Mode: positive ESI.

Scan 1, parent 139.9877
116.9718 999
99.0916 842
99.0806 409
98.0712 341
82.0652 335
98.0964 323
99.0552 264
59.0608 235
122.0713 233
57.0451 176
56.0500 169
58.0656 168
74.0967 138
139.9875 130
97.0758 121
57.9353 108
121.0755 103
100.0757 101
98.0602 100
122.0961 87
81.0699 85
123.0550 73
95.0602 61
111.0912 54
No annotation. It comes off at 456 s.

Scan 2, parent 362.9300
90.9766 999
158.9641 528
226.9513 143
Likely salt cluster ion: C2H9O10SNa6+. It comes off at 458 s.

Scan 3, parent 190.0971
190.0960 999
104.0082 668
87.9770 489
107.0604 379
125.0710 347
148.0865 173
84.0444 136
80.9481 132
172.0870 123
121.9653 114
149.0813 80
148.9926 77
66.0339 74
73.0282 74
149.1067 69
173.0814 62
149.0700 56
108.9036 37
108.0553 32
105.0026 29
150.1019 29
Best ion formula, uncertain: C10H12N3O+. It comes off at 458 s.

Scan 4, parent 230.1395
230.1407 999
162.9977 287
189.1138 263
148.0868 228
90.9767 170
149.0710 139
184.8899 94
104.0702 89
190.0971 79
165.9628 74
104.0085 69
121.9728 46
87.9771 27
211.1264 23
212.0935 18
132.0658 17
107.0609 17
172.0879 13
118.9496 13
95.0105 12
Best ion formula, uncertain: C12H16N5+. A better scan would help confirm this. It comes off at 459 s.

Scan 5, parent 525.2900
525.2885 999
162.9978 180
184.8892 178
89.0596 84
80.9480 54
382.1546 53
Best ion formula, uncertain: C22H46NaO12+. This ion alone may not settle the call. It comes off at 460 s.

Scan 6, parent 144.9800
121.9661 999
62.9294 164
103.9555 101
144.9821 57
Reads as inorganic or metal-containing ion. A better scan would help confirm this. It comes off at 460 s.

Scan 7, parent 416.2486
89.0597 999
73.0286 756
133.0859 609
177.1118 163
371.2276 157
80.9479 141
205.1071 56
Ion C17H38NO10+, likely [M+NH4]+ of C17H34O10; structure open. Class: Carboxylic acids and derivatives. It comes off at 463 s.
Peak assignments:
  m/z 371.2276 C16H35O9+ (CH3NO lost)
  m/z 205.1071 C9H17O5+
  m/z 177.1118 C8H17O4+
  m/z 133.0859 C6H13O3+
  m/z 89.0597 C4H9O2+
  m/z 73.0286 C3H5O2+
Ranked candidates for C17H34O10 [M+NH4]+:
  O=COCCOCCOCCOCCOCCOCCOCCOCCO (in silico): 0.21
  not listed: 0.79

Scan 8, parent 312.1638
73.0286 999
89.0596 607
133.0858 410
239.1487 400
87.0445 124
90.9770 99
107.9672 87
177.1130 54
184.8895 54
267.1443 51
Ion C12H26NO8+, likely [M+NH4]+ of C12H22O8; structure open. Class: Carboxylic acids and derivatives. It comes off at 464 s.
Peak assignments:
  m/z 267.1443 C11H23O7+ (CH3NO lost)
  m/z 239.1487 C10H23O6+ (C2H3NO2 lost)
  m/z 177.1130 C8H17O4+ (C4H9NO4 lost)
  m/z 133.0858 C6H13O3+ (C6H13NO5 lost)
  m/z 89.0596 C4H9O2+
  m/z 87.0445 C4H7O2+
  m/z 73.0286 C3H5O2+
Ranked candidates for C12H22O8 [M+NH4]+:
  O=COCCOCCOCCOCCOCCOC=O (in silico): 0.18
  not listed: 0.82

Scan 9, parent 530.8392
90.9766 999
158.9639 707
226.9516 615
Likely salt cluster ion: C5H9O12Cl2Na7K+. It comes off at 465 s.

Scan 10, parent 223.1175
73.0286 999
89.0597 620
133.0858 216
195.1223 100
[M+H]+ of C9H18O6; best candidate, uncertain: 2-[2-[2-(2-hydroxyethoxy)ethoxy]ethoxy]ethyl formate, O=COCCOCCOCCOCCO. Class: Carboxylic acids and derivatives. It comes off at 466 s.
Peak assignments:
  m/z 195.1223 C8H19O5+ (CO lost)
  m/z 133.0858 C6H13O3+ (C3H6O3 lost)
  m/z 89.0597 C4H9O2+ (C5H10O4 lost)
  m/z 73.0286 C3H5O2+ (C6H14O4 lost)
Ranked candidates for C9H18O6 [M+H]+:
  2-[2-[2-(2-hydroxyethoxy)ethoxy]ethoxy]ethyl formate, O=COCCOCCOCCOCCO: 0.54
  not listed: 0.46

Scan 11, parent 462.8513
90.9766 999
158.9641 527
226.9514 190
Likely salt cluster ion: C4H8O10Cl2Na6K+. It comes off at 466 s.

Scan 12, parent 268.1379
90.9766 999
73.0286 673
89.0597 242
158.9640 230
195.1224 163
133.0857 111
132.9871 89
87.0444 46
By mass alone: 89.0597 C4H9O2+, 73.0286 C3H5O2+. It comes off at 469 s.

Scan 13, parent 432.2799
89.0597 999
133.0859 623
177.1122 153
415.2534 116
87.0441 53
Likely Nonaethylene glycol, OCCOCCOCCOCCOCCOCCOCCOCCOCCO (C18H38O10, [M+NH4]+). Class: Organooxygen compounds. It comes off at 469 s.
Peak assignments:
  m/z 415.2534 C18H39O10+ (NH3 lost)
  m/z 177.1122 C8H17O4+ (piece *CCOCCOCCOCCO)
  m/z 133.0859 C6H13O3+ (piece *CCOCCOCCO)
  m/z 89.0597 C4H9O2+ (piece *CCOCCO)
  m/z 87.0441 C4H7O2+
Ranked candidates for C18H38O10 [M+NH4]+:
  Nonaethylene glycol, OCCOCCOCCOCCOCCOCCOCCOCCOCCO: 0.88
  not listed: 0.12

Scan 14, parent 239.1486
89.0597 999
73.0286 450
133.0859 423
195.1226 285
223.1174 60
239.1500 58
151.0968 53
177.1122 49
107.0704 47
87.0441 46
Likely pentaethylene glycol, OCCOCCOCCOCCOCCO (C10H22O6, [M+H]+). Class: Organooxygen compounds. It comes off at 470 s.
Peak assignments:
  m/z 239.1500 precursor
  m/z 223.1174 C9H19O6+ (CH4 lost)
  m/z 195.1226 C8H19O5+ (C2H4O lost)
  m/z 177.1122 C8H17O4+ (piece *CCOCCOCCOCCO)
  m/z 151.0968 C6H15O4+ (piece *OCCOCCOCCO)
  m/z 133.0859 C6H13O3+ (piece *CCOCCOCCO)
  m/z 107.0704 C4H11O3+ (piece *OCCOCCO)
  m/z 89.0597 C4H9O2+ (piece *CCOCCO)
  m/z 87.0441 C4H7O2+ (C6H16O4 lost)
  m/z 73.0286 C3H5O2+ (C7H18O4 lost)
Ranked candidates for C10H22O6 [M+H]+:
  pentaethylene glycol, OCCOCCOCCOCCOCCO: 0.88
  not listed: 0.12

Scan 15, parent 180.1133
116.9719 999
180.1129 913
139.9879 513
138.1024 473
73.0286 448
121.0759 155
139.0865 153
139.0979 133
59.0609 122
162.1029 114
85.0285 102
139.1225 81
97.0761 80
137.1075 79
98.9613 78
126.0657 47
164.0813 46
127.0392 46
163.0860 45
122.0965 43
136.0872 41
Ion C9H14N3O+, likely [M+H]+ of C9H13N3O; structure open. It comes off at 474 s.

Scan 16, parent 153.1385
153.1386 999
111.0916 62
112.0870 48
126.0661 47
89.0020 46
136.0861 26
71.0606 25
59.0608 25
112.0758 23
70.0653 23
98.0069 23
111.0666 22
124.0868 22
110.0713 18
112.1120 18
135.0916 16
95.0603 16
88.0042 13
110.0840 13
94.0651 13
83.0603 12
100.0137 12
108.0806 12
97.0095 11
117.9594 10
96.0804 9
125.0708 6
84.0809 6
Best ion formula, uncertain: C9H17N2+. It comes off at 477 s.

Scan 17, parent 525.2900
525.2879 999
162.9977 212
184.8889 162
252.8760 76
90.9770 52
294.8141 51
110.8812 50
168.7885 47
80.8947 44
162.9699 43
Best ion formula, uncertain: C22H46NaO12+. This ion alone may not settle the call. It comes off at 477 s.

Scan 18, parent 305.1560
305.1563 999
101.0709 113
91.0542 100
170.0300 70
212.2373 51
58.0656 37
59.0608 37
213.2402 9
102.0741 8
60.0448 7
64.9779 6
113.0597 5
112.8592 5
Best ion formula, uncertain: C12H26NaO7+. This ion alone may not settle the call. It comes off at 479 s.

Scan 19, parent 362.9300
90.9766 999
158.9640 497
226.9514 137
Likely salt cluster ion: C2H9O10SNa6+. It comes off at 480 s.

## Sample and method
Source given for the study: environmental samples
MS platform: Q Exactive
Preparation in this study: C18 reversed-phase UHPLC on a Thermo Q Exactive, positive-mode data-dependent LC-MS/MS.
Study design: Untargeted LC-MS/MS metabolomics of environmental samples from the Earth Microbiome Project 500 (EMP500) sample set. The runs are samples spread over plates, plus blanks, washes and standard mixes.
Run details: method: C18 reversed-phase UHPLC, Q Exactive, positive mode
Study: EMP 500 Metabolomics
Keywords: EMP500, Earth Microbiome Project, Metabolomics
